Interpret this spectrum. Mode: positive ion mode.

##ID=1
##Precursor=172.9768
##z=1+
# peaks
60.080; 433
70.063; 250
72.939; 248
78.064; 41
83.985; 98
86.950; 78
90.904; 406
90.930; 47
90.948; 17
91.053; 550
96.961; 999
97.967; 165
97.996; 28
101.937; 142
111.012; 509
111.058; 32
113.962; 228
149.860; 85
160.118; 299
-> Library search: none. No formula scored well. Elutes at 10.9 min.

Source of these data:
Species: Homo sapiens
Mass spectrometer: 6540 Q-TOF LC/MS
Material: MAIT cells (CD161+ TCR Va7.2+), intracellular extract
Treatment: IL-12/IL-18 cytokines
Time: 16 h
Title: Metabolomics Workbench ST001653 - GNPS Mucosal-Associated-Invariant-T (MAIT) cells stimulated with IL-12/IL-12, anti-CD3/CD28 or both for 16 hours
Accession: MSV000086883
